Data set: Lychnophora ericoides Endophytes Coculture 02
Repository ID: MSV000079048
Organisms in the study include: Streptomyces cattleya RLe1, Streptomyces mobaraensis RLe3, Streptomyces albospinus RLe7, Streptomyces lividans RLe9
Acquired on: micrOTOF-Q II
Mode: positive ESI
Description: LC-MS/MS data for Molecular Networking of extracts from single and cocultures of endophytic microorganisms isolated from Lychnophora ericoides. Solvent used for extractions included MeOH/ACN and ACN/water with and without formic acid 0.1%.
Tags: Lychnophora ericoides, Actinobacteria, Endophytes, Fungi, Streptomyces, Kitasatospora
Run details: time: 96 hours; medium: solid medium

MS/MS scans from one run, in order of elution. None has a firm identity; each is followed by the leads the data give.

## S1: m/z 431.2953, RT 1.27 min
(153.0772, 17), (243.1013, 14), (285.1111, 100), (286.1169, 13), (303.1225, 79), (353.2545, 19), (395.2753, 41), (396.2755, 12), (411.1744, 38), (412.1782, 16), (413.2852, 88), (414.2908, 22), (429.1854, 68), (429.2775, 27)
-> Precursor loses H2O to 413.2852, 2 H2O to 395.2753.

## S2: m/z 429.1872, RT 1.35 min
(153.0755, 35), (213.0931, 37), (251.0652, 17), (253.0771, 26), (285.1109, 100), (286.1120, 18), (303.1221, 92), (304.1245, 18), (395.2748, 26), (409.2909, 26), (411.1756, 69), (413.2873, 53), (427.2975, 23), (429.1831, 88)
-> Formula candidates: C19H29N2O9+, score 0.31. Precursor loses H2O to 411.1756.

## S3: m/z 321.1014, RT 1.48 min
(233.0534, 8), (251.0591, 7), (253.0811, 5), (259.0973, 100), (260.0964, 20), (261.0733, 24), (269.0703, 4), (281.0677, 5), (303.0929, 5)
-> No annotation.

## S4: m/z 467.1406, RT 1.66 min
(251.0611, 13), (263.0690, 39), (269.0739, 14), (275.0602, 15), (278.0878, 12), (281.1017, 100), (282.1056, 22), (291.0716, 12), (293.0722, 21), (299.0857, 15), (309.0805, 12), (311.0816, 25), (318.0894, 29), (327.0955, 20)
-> Formula candidates: C19H23N4O10+, score 0.20.

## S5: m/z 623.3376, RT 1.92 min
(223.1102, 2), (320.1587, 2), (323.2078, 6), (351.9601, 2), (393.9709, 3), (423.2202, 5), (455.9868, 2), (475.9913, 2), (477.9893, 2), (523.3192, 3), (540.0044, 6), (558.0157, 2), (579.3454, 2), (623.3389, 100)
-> Tentative composition C27H48N6NaO9+.

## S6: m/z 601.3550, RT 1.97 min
(201.1290, 9) = C14H17O+, (282.1114, 4), (311.1333, 7), (325.1322, 4), (332.0812, 4), (335.1147, 4), (339.1092, 100) = C16H19O8+, (340.1068, 13) = C9H18N5O9+, (394.1591, 4), (401.2401, 19) = C18H33N4O6+, (402.2453, 4), (601.3589, 28) = C27H49N6O9+ (precursor)
-> [M+H]+ of C27H48N6O9; best candidate, uncertain: deferrioxamine E, O=C1CCC(O)=NCCCCCN(O)C(=O)CCC(O)=NCCCCCN(O)C(=O)CCC(O)=NCCCCCN1O. (p = 0.56).
Chance of each structure for C27H48N6O9 [M+H]+: deferrioxamine E, O=C1CCC(O)=NCCCCCN(O)C(=O)CCC(O)=NCCCCCN(O)C(=O)CCC(O)=NCCCCCN1O: 0.56 | something else: 0.44

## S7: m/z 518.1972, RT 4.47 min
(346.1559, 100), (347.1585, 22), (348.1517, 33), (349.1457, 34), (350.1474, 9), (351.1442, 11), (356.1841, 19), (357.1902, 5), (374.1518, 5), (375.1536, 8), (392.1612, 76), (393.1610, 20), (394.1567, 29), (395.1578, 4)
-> Formula candidates: C21H32N3O12+, score 0.12.

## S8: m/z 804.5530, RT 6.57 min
(146.9894, 22), (283.0198, 17), (502.3239, 9), (503.3237, 9), (599.5020, 24), (600.5072, 13), (619.4656, 19), (621.4803, 60), (622.4868, 31), (743.4611, 17), (745.4752, 50) = C41H71NaO8P+, (746.4766, 28) = C40H70NNaO8P+, (802.5366, 22), (804.5485, 100) = C44H80NNaO8P+ (precursor)
-> Likely formula C44H80NO8P ([M+Na]+, ion C44H80NNaO8P+). Likely class: Glycerophospholipids. (p = 0.88)

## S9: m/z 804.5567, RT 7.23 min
(146.9908, 20), (465.2376, 8), (599.5039, 21), (600.5058, 10), (619.4667, 7), (621.4838, 55), (622.4877, 33), (623.4885, 5), (743.4619, 7), (745.4786, 52) = C41H71NaO8P+, (746.4829, 27), (747.4819, 7), (802.5352, 12), (804.5536, 100) = C44H80NNaO8P+ (precursor)
-> Likely formula C44H80NO8P ([M+Na]+, ion C44H80NNaO8P+). Likely class: Glycerophospholipids. (p = 0.91)

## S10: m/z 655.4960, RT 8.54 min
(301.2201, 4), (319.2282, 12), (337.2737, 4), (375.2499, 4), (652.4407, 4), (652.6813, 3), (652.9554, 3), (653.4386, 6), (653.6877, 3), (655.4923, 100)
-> Tentative composition C39H68NaO6+.
